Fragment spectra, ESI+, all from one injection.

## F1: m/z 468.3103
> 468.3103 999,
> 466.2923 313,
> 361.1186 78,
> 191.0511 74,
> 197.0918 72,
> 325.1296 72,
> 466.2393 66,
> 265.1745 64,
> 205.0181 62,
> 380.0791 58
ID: Ion formula probably C29H42NO4+. Elutes at 212 s.

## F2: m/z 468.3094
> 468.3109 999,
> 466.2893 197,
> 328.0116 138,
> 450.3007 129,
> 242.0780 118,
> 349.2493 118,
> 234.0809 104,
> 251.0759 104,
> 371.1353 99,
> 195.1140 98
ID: Ion formula probably C29H42NO4+. A better scan would help confirm this. Elutes at 213 s.

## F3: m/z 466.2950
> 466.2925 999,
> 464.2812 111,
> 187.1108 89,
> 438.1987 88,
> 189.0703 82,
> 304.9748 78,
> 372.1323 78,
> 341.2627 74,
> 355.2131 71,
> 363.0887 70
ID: Ion formula probably C29H40NO4+. Elutes at 246 s.

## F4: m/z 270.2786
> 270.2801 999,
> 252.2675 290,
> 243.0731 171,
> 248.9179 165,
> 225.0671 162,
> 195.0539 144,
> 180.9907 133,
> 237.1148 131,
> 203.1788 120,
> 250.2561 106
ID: Ion formula probably C17H36NO+. Elutes at 260 s.

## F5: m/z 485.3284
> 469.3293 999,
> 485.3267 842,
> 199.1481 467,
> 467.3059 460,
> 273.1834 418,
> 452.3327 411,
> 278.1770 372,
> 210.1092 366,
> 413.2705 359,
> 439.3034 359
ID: Ion formula probably C30H45O5+. A better scan would help confirm this. Elutes at 283 s.

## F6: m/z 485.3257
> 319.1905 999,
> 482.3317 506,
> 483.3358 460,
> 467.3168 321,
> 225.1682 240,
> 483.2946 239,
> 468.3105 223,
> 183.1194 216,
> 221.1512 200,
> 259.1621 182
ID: Ion formula C30H45O5+; adduct and structure open. Some main peaks are unassigned, so the spectrum may be mixed. Elutes at 288 s.

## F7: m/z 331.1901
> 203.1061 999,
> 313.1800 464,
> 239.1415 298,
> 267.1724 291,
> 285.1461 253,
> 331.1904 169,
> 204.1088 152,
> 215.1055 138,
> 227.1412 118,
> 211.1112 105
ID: Ion formula probably C20H27O4+. A better scan would help confirm this. Confidence 0.88. Elutes at 291 s.
Fragment ions: 203.1061 = C13H15O2+ | 211.1112 = C15H15O+ | 215.1055 = C14H15O2+ | 313.1800 = C20H25O3+ (H2O lost) | 331.1904 = precursor

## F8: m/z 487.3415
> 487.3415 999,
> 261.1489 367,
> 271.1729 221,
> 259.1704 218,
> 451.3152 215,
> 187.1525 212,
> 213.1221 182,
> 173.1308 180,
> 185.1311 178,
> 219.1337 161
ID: Ion formula C30H47O5+; adduct and structure open. Some main peaks are unassigned, so the spectrum may be mixed. Elutes at 306 s.

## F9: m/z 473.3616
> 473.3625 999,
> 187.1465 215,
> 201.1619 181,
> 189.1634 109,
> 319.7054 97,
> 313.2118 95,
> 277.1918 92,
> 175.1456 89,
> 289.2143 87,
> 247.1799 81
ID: Ion formula probably C30H49O4+. Elutes at 307 s.

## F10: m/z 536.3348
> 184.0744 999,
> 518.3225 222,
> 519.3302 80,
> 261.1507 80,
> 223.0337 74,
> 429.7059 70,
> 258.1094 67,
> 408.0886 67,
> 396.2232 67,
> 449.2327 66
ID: Ion formula probably C26H51NO8P+. A better scan would help confirm this. Elutes at 313 s.

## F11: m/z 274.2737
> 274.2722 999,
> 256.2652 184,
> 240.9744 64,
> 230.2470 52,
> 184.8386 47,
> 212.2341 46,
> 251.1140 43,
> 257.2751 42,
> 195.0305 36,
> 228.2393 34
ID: C16H36NO2+; most likely C16H35NO2 as [M+H]+. No structure assigned. Elutes at 316 s.

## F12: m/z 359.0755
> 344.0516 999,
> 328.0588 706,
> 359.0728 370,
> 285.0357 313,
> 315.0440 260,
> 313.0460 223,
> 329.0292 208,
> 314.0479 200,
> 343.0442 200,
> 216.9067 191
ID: Ion formula probably C18H15O8+. Elutes at 322 s.

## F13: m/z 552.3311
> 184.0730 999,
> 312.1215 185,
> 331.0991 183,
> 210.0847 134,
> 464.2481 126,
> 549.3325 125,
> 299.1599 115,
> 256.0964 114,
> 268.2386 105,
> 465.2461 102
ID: Ion formula probably C26H51NO9P+. A better scan would help confirm this. Confidence 0.75. Elutes at 322 s.
Fragment ions: 184.0730 = C5H15NO4P+ | 256.0964 = C15H14NO3+ | 312.1215 = C11H23NO7P+

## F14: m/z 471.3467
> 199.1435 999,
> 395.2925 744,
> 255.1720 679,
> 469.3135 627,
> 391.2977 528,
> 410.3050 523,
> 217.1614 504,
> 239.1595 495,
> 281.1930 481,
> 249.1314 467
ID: Ion formula C30H47O4+; adduct and structure open. Some main peaks are unassigned, so the spectrum may be mixed. Elutes at 329 s.

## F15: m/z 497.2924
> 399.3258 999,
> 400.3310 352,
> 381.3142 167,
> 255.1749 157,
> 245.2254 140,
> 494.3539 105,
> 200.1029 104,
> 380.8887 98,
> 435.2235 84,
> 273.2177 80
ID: C27H45O6S+; most likely C27H44O6S as [M+H]+. No structure assigned. Confidence 0.75. Elutes at 338 s.
Fragment ions: 245.2254 = C18H29+ | 255.1749 = C18H23O+ | 399.3258 = C27H43O2+ (H2O4S lost)

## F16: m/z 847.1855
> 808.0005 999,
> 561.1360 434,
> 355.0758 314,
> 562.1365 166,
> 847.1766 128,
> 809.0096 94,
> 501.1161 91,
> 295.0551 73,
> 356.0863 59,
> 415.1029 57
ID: Ion formula probably C43H36NaO17+. Elutes at 341 s.

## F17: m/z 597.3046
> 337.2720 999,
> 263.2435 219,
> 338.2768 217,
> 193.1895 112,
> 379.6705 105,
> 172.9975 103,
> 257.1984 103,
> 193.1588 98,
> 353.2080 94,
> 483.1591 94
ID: A weak lead: LPI 18:2, C27H49O12P, [M+H]+. A better scan would help confirm this. Confidence 0.56. Elutes at 358 s.
Fragment ions: 193.1588 = C13H21O+ | 337.2720 = C21H37O3+ | 353.2080 = C16H34O6P+

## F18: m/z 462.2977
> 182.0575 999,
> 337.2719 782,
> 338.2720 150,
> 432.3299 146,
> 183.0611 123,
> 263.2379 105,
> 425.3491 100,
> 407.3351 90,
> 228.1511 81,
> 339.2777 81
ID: Ranked ion formulas (unconfirmed): C23H45NO6P+ (score 0.33, explains 60%). Elutes at 375 s.

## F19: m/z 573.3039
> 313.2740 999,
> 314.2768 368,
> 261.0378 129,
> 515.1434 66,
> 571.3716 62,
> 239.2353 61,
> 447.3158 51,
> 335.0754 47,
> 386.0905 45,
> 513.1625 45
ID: A weak lead: LPI 16:0, C25H49O12P, [M+H]+. Confidence 0.57. Elutes at 376 s.
Fragment ions: 261.0378 = C6H14O9P+ | 313.2740 = C19H37O3+

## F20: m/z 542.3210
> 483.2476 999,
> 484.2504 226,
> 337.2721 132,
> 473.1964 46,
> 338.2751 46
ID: C26H50NNaO7P+; most likely C26H50NO7P as [M+Na]+. No structure assigned. Confidence 0.94. Elutes at 379 s.
Fragment ions: 483.2476 = C23H41NaO7P+ (C3H9N lost)

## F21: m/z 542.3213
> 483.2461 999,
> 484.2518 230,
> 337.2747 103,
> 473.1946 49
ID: C26H50NNaO7P+; most likely C26H50NO7P as [M+Na]+. No structure assigned. Likely class: Glycerophospholipids. Confidence 0.94. Elutes at 380 s.
Fragment ions: 337.2747 = C21H37O3+ | 483.2461 = C23H41NaO7P+ (C3H9N lost)

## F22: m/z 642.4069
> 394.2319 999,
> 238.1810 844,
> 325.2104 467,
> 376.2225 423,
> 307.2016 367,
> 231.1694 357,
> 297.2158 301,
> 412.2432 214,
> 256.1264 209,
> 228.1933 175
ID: Ion formula probably C31H56N5O9+. Confidence 0.59. Elutes at 382 s.
Candidates for C31H55N5O9 [M+H]+, with the chance of each: Stephensiolide D, CCCCCCCCCC(=O)NC1C(=O)NC(CO)C(=O)NC(CO)C(=O)NC(C(C)C)C(=O)NC(C(C)CC)C(=O)OC1C: 0.38 | not listed: 0.62
Fragment ions: 231.1694 = C11H23N2O3+ | 238.1810 = C14H24NO2+ | 307.2016 = C17H27N2O3+ | 376.2225 = C20H30N3O4+ | 394.2319 = C20H32N3O5+ | 412.2432 = C20H34N3O6+

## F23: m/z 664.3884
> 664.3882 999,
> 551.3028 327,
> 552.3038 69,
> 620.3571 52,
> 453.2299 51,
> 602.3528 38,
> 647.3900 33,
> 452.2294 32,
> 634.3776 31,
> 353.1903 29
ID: Ion formula probably C31H55N5NaO9+. A better scan would help confirm this. Confidence 0.82. Elutes at 383 s.
Candidates for C31H55N5O9 [M+Na]+, with the chance of each: Stephensiolide D, CCCCCCCCCC(=O)NC1C(=O)NC(CO)C(=O)NC(CO)C(=O)NC(C(C)C)C(=O)NC(C(C)CC)C(=O)OC1C: 0.26 | CCCCCCC1OC(=O)CN=C(O)C(C(C)O)N=C(O)C(CO)N=C(O)C(C(C)C)N=C(O)C(CC(C)C)N(C)C(=O)C1C: 0.06 | CCCCCCC1OC(=O)CNC(=O)C(C(C)O)NC(=O)C(CO)NC(=O)C(C(C)CC)NC(=O)C(CC(C)C)NC(=O)C1C: 0.04 | not listed: 0.64
Fragment ions: 452.2294 = C23H34NO8+ | 453.2299 = C19H34N4NaO7+ | 551.3028 = C25H44N4NaO8+ | 634.3776 = C30H53N5NaO8+ (CH2O lost) | 664.3882 = precursor

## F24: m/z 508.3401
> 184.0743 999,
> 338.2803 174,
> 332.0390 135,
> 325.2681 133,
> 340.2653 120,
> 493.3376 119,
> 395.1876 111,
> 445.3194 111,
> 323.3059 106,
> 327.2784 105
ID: Ion formula probably C25H51NO7P+. A better scan would help confirm this. Elutes at 383 s.

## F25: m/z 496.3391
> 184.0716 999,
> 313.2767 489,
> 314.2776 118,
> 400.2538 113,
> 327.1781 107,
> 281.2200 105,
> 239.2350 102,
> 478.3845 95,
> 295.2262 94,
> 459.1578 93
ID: Ion formula C24H51NO7P+; adduct and structure open. Elutes at 384 s.

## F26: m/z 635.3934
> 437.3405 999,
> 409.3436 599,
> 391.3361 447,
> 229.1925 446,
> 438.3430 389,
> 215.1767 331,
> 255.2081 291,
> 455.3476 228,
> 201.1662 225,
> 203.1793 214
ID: Ion formula C39H55O7+; adduct and structure open. A better scan would help confirm this. Elutes at 391 s.

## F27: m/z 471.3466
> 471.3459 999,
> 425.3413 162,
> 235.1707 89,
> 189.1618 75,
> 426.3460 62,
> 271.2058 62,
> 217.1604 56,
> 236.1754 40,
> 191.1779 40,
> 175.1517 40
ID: Ion formula C30H47O4+; adduct and structure open. A better scan would help confirm this. Elutes at 401 s.

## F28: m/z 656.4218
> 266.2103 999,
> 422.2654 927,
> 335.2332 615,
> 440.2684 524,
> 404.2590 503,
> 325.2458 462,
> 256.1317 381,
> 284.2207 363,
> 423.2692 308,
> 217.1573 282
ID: Ion formula probably C32H58N5O9+. Confidence 0.84. Elutes at 406 s.
Candidates for C32H57N5O9 [M+H]+, with the chance of each: Stephensiolide G, CCCCCCCCCCCC(=O)NC1C(=O)NC(CO)C(=O)NC(CO)C(=O)NC(C(C)C)C(=O)NC(C(C)C)C(=O)OC1C: 0.29 | not listed: 0.71
Fragment ions: 217.1573 = C13H19N3+• | 256.1317 = C14H16N4O+• | 266.2103 = C16H28NO2+ | 325.2458 = C13H33N4O5+ | 335.2332 = C19H31N2O3+ | 422.2654 = C22H36N3O5+

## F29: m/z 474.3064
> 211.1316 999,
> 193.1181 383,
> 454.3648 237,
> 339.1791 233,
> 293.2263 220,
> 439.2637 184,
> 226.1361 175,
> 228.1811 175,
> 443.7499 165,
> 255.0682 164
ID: Ion formula probably C24H44NO8+. Some main peaks are unassigned, so the spectrum may be mixed. Elutes at 409 s.

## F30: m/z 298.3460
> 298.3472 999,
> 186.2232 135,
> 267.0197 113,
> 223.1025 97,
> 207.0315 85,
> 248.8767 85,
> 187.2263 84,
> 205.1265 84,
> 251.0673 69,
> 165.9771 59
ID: Ion formula probably C20H44N+. Elutes at 414 s.

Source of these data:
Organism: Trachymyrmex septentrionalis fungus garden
Acquired on: maXis
Material: fungus garden
Method: C18 reversed phase, ESI, maXis Q-TOF
Extract: dichloromethane/methanol
Title: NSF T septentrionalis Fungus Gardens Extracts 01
